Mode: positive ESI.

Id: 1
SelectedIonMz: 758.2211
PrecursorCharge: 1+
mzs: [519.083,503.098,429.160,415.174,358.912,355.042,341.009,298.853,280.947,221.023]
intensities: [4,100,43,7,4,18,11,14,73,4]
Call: Likely siloxane background ion. A better scan would help confirm this. Eluted at 6.9 min.

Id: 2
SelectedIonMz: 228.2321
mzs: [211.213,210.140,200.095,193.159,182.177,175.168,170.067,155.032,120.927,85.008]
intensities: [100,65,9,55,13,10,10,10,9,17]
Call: Tentative composition C14H30NO+. Eluted at 7.8 min.

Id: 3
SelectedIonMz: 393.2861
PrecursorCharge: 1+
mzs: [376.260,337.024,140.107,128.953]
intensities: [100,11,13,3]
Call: Candidate ion formulas, none certain: C21H37N4O3+ (47% of fragment height). Top candidate: [M+H]+ of C21H36N4O3. Assuming C21H37N4O3+: main product ions: 376.260 C21H34N3O3+, 140.107 C8H14NO+. Mass differences fit NH3 to 376.260. Eluted at 8.5 min.

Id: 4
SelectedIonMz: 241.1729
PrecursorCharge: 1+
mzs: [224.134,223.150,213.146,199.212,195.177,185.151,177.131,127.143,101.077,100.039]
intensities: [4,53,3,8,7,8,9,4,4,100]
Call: Composition C13H25N2S+; not identified further. A better scan would help confirm this. Some main peaks are unassigned, so the spectrum may be mixed. Eluted at 9.3 min.

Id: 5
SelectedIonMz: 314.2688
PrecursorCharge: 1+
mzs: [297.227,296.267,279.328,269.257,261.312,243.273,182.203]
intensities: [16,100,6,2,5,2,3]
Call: Tentative composition C18H36NO3+. Some main peaks are unassigned, so the spectrum may be mixed. Eluted at 10.2 min.

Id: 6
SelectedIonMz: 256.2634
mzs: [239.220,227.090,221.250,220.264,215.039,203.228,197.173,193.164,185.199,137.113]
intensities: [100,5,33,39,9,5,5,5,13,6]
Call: Tentative composition C16H34NO+. Eluted at 10.5 min.

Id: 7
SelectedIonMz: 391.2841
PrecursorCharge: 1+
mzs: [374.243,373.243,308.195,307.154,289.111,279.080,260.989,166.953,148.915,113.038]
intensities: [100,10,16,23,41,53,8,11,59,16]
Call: Tentative composition C24H39O4+. Some main peaks are unassigned, so the spectrum may be mixed. Eluted at 10.9 min.

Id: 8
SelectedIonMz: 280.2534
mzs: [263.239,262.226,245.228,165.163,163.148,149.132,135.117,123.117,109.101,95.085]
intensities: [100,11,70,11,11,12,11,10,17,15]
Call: No confident match or formula. Eluted at 11.0 min.

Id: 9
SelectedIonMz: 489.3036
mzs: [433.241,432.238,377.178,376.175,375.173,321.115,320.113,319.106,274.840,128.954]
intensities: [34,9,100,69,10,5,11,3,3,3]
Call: Tentative composition C29H44O4P+. What was isolated is the M+2 isotope of that ion. Eluted at 12.5 min.

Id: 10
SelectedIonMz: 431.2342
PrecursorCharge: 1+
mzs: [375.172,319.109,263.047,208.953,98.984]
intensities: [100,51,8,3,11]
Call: Candidate ion formulas, none certain: C25H36O4P+ (86% of fragment height). Mass differences fit C4H8 to 375.172. Eluted at 13.4 min.

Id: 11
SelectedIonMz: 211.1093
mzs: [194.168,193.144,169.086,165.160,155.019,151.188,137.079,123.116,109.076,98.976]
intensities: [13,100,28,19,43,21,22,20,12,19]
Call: Tentative composition C8H20O4P+. A better scan would help confirm this. Some main peaks are unassigned, so the spectrum may be mixed. Eluted at 14.0 min.

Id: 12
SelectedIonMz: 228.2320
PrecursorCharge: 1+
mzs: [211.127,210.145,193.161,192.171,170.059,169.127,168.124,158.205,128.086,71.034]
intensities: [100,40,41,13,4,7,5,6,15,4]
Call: Tentative composition C14H30NO+. Some main peaks are unassigned, so the spectrum may be mixed. Eluted at 16.2 min.

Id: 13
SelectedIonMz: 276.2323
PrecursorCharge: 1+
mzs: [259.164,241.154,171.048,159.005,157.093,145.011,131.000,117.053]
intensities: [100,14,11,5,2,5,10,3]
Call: Composition C18H30NO+; not identified further. A better scan would help confirm this. Some main peaks are unassigned, so the spectrum may be mixed. Eluted at 16.5 min.

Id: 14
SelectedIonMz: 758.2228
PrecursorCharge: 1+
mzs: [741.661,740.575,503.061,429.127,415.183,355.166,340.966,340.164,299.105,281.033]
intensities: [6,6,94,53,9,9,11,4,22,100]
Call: Likely siloxane background ion. A better scan would help confirm this. Eluted at 16.8 min.

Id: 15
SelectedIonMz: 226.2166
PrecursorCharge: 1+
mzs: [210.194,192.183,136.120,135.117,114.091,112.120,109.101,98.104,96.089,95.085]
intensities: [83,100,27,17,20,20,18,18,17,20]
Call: Composition C14H28NO+; not identified further. A better scan would help confirm this. Some main peaks are unassigned, so the spectrum may be mixed. Eluted at 16.9 min.

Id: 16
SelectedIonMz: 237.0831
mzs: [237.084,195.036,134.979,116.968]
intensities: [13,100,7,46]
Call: Probably not a sample metabolite as such: calcium adduct ion, CaC8H21O3S+. Eluted at 17.2 min.

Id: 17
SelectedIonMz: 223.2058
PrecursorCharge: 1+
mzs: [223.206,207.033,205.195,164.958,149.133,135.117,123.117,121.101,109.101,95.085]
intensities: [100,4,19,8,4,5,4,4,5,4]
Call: Likely formula C15H26O ([M+H]+, ion C15H27O+). Eluted at 17.2 min.
Annotated peaks: m/z 95.085 C7H11+; m/z 109.101 C8H13+; m/z 121.101 C9H13+; m/z 123.117 C9H15+; m/z 135.117 C10H15+; m/z 149.133 C11H17+; m/z 205.195 C15H25+; m/z 223.206 C15H27O+ (precursor)

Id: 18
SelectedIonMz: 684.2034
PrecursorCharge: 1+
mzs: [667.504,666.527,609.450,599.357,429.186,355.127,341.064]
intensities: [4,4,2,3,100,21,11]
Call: Likely siloxane background ion. A better scan would help confirm this. Eluted at 17.7 min.

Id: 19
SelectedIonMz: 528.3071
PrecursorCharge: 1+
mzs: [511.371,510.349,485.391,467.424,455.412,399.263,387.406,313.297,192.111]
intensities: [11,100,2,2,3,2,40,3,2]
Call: Composition C27H47NO7P+; not identified further. A better scan would help confirm this. Some main peaks are unassigned, so the spectrum may be mixed. Eluted at 18.0 min.

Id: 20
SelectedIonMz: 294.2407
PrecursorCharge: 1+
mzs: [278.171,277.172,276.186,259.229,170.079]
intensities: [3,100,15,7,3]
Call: Tentative composition C16H33NNaO2+. Another ion of the same compound would help confirm this. Some main peaks are unassigned, so the spectrum may be mixed. Eluted at 18.0 min.

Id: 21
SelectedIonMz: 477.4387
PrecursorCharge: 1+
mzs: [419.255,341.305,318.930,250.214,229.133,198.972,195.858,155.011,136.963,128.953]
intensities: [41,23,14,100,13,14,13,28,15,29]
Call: Tentative composition C28H58N2NaO2+. Another ion of the same compound would help confirm this. Eluted at 18.2 min.

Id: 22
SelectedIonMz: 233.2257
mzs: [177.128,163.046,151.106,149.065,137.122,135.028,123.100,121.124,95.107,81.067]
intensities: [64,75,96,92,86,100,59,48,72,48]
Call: Tentative composition C17H29+. A better scan would help confirm this. Some main peaks are unassigned, so the spectrum may be mixed. Eluted at 18.7 min.

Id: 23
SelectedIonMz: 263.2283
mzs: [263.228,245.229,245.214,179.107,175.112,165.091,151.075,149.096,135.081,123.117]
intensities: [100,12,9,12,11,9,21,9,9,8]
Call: No annotation. Eluted at 18.7 min.

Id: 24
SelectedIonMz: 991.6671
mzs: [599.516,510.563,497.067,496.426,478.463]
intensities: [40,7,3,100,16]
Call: Tentative composition C48H101N2O14P2+. A better scan would help confirm this. Eluted at 18.9 min.

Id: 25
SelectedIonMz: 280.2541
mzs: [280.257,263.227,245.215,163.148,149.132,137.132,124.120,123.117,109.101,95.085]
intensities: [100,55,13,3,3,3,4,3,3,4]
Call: Mass differences fit NH3 to 263.227. Eluted at 19.0 min.

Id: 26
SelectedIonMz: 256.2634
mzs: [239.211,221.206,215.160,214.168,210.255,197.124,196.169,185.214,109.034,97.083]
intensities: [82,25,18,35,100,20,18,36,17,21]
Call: Tentative composition C16H34NO+. Eluted at 19.1 min.

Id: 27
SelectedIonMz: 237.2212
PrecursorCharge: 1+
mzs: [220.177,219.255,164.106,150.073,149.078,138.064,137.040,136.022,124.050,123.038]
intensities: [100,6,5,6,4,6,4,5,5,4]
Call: Composition C16H29O+; not identified further. A better scan would help confirm this. Some main peaks are unassigned, so the spectrum may be mixed. Eluted at 19.7 min.

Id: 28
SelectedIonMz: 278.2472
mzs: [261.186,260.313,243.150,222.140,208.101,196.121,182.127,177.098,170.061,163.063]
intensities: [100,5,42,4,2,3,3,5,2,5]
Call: Composition C18H32NO+; not identified further. A better scan would help confirm this. Some main peaks are unassigned, so the spectrum may be mixed. Eluted at 19.9 min.

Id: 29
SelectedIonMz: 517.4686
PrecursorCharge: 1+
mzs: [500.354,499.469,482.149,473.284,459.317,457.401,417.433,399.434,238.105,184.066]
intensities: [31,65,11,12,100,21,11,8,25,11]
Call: Tentative composition C31H62N2NaO2+. Another ion of the same compound would help confirm this. Some main peaks are unassigned, so the spectrum may be mixed. Eluted at 20.1 min.

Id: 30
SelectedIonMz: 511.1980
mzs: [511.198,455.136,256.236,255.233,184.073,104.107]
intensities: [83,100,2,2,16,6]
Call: Mass differences fit C4H8 to 455.136. Fragments with one fitting formula: 104.107 C5H14NO+. Eluted at 20.7 min.

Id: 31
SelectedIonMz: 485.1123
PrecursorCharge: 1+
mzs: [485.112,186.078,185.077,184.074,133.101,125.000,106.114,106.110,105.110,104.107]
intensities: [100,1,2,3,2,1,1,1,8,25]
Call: Fragments with one fitting formula: 133.101 C10H13+, 104.107 C5H14NO+. Eluted at 21.1 min.

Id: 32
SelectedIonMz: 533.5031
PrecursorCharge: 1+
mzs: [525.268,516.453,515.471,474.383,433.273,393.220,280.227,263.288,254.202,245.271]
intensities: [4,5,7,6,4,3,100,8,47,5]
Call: Candidate ion formulas, none certain: C34H65N2O2+ (45% of fragment height). Eluted at 21.2 min.

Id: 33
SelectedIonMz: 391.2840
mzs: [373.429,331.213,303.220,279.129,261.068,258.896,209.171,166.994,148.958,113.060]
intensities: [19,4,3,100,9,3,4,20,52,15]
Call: Tentative composition C24H39O4+. A better scan would help confirm this. Some main peaks are unassigned, so the spectrum may be mixed. Eluted at 21.5 min.

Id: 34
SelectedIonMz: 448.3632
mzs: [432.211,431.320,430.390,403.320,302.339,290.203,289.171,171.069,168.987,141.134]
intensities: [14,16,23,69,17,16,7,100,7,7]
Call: Tentative composition C24H50NO6+. A better scan would help confirm this. Eluted at 22.0 min.

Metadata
Species: Homo sapiens
Acquired on: LTQ Orbitrap Velos
Time: 3 hours
Material: Calu-3 2B4 cells
Treatment: MERS-CoV delta4b mutant infection
Method: lipidomics, positive mode
Study: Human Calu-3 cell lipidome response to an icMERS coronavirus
